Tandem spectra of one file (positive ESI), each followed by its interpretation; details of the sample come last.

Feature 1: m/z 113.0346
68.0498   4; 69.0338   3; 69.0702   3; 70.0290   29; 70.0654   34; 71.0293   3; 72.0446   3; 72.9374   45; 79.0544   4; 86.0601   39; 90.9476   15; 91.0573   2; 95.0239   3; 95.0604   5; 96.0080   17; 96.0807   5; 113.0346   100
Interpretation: Mass differences fit NH3 to 96.0080, HNCO to 70.0290. Fragment formulas: 96.0080 C4H2NO2+, 95.0239 C4H3N2O+, 70.0290 C3H4NO+. Tentative composition C4H5N2O2+. tR 20 s.

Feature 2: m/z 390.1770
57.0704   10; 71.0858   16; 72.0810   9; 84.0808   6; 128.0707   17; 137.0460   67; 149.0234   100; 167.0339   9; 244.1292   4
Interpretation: By mass alone: 137.0460 C5H5N4O+, 128.0707 C6H10NO2+, 84.0808 C5H10N+, 72.0810 C4H10N+, 71.0858 C5H11+, 57.0704 C4H9+. Ranked ion formulas (unconfirmed): C18H24N5O5+ (score 0.42, explains 97%). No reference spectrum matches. tR 24 s.

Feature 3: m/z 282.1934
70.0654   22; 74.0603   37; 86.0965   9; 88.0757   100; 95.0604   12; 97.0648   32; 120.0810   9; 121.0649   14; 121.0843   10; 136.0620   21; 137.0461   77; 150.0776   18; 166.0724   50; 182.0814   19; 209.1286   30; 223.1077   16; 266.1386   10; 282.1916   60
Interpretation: By mass alone: 166.0724 C6H8N5O+, 150.0776 C6H8N5+, 137.0461 C5H5N4O+, 136.0620 C5H6N5+, 95.0604 C5H7N2+, 88.0757 C4H10NO+, 74.0603 C3H8NO+, 70.0654 C4H8N+. Formula: undetermined. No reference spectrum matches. tR 28 s.

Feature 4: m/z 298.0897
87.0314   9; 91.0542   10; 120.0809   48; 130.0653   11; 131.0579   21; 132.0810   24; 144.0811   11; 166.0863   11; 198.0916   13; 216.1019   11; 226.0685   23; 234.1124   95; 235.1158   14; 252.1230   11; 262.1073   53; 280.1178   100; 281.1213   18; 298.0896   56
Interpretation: Ion formula C11H17NNaO7+; adduct and structure open. Another ion of the same compound would help confirm this. tR 32 s.

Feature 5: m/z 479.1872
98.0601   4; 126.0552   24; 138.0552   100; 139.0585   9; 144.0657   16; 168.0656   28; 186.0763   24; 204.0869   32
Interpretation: Fragments: 204.0869 C8H14NO5+, 168.0656 C8H10NO3+, 138.0552 C7H8NO2+. Likely (NAG)(NAM)-None, CC(=O)NC1C(OC2C(CO)OC(O)C(NC(C)=O)C2OC(C)C(=O)O)OC(CO)C(O)C1O or a close isomer (C19H32N2O13, [M+H-H2O]+). Likely class: Organooxygen compounds. Confidence 0.82. tR 32 s.
Ranked candidates: (NAG)(NAM)-None, CC(=O)NC1C(OC2C(CO)OC(O)C(NC(C)=O)C2OC(C)C(=O)O)OC(CO)C(O)C1O as [M+H-H2O]+ 48%; (NAG)(anNAM)-None, CC(=O)NC1C(OC2C3COC(O3)C(NC(C)=O)C2OC(C)C(=O)O)OC(CO)C(O)C1O as [M+H]+ 7%; beta-MurNAc-(1->4)-GlcpNAc, CC(=O)NC1C(O)OC(CO)C(OC2OC(CO)C(O)C(OC(C)C(=O)O)C2NC(C)=O)C1O as [M+H-H2O]+ 7%; CC(=O)NC1C(OC(=O)C(C)OC2C(O)C(CO)OC(O)C2NC(C)=O)OC(CO)C(O)C1O as [M+H-H2O]+ 3%; not listed 35%

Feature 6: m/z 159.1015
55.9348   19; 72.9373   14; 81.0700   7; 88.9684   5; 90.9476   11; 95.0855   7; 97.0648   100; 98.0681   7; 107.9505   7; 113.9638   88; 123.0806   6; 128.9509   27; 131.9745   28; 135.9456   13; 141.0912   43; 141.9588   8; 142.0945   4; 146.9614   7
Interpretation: Mass differences fit H2O to 141.0912. Main product ions: 141.0912 C8H13O2+, 97.0648 C6H9O+, 81.0700 C6H9+. Ion C8H15O3+, likely [M+H]+ of C8H14O3; structure open. Much of the strong signal is not assigned to this ion. tR 41 s.

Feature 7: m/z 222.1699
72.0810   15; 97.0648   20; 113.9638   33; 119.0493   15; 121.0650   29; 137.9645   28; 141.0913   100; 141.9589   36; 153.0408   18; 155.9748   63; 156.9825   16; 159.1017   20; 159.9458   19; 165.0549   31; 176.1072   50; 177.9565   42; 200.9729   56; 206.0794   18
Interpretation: Assigned ions: 159.1017 C8H15O3+, 141.0913 C8H13O2+, 121.0650 C8H9O+, 97.0648 C6H9O+. Ion C10H24NO4+, likely [M+NH4]+ of C10H20O4; structure open. Much of the strong signal is not assigned to this ion. tR 43 s.

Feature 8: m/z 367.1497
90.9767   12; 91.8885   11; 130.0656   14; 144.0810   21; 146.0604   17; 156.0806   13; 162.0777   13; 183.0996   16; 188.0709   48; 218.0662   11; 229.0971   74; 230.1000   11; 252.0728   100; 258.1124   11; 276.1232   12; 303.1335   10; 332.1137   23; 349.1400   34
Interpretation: Mass differences fit H2O to 349.1400, H2O + NH3 to 332.1137, CH2O2 + H2O to 303.1335. Fragments: 229.0971 C13H13N2O2+, 188.0709 C11H10NO2+. Ion C17H23N2O7+, likely [M+H]+ of C17H22N2O7; structure open. Confidence 0.77. tR 52 s.

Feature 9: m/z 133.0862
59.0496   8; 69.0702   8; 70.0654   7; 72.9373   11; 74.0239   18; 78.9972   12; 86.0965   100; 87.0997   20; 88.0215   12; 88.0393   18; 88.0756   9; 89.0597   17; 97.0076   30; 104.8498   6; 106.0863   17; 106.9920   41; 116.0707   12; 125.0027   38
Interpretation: By mass alone: 89.0597 C4H9O2+, 88.0756 C4H10NO+, 88.0393 C3H6NO2+, 74.0239 C2H4NO2+, 70.0654 C4H8N+, 69.0702 C5H9+, 59.0496 C3H7O+. Formula: undetermined. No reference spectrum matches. tR 60 s.

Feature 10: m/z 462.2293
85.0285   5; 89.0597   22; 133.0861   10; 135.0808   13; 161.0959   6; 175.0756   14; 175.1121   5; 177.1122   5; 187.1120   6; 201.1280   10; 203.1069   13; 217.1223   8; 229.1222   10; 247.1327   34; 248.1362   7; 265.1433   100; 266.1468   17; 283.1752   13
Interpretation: By mass alone: 135.0808 C9H11O+, 133.0861 C6H13O3+, 89.0597 C4H9O2+, 85.0285 C4H5O2+. Formula: undetermined. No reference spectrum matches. tR 107 s.

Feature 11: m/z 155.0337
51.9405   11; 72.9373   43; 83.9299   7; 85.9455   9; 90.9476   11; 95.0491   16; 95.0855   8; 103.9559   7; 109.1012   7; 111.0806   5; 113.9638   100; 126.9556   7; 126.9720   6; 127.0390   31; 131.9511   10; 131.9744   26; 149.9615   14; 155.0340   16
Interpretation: Mass differences fit CO to 127.0390. Ion formula C7H7O4+; adduct and structure open. May be an in-source fragment. Much of the strong signal is not assigned to this ion. tR 118 s.

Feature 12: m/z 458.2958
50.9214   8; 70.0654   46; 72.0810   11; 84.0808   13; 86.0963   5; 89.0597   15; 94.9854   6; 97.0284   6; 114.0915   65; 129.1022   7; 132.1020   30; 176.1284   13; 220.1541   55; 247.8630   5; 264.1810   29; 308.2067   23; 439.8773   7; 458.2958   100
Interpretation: Peaks explained: 220.1541 C10H22NO4+, 114.0915 C6H12NO+. Ion C20H44NO10+, likely [M+H]+ of C20H43NO10; structure open. Confidence 0.81. tR 130 s.
Ranked candidates for C20H43NO10 [M+H]+: OCCOCCOCCOCCNCCOCCOCCOCCOCCOCCO 34%; OCCOCCOCCOCCOCCNCCOCCOCCOCCOCCO 16%; not listed 50%

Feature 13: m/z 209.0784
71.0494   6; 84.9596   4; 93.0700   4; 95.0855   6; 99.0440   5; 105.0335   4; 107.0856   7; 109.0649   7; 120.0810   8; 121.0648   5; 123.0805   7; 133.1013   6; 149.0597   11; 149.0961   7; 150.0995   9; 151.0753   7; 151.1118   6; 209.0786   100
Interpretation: By mass alone: 123.0805 C8H11O+, 109.0649 C7H9O+, 107.0856 C8H11+, 99.0440 C5H7O2+, 95.0855 C7H11+, 93.0700 C7H9+, 71.0494 C4H7O+. Formula: undetermined. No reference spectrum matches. tR 145 s.

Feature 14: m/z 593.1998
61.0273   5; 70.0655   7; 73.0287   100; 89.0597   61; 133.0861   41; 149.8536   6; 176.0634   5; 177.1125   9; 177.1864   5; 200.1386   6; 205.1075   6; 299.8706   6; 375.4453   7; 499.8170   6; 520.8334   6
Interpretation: Ion C27H38KO12+, likely [M+K]+ of C27H38O12; structure open. Another ion of the same compound would help confirm this. Confidence 0.72. tR 176 s.

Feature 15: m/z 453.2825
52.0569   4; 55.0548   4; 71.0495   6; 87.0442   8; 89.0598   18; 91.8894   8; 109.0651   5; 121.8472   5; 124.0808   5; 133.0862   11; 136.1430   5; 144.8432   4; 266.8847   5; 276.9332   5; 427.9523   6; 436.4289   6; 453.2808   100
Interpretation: By mass alone: 133.0862 C6H13O3+, 109.0651 C7H9O+, 89.0598 C4H9O2+, 87.0442 C4H7O2+, 71.0495 C4H7O+. Formula: undetermined. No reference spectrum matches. tR 199 s.

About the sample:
Species: Homo sapiens
MS platform: Q Exactive
Preparation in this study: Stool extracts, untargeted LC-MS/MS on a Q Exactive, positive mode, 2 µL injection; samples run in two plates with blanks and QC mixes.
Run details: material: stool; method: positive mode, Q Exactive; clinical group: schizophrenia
Study: Schizophrenia and aging study
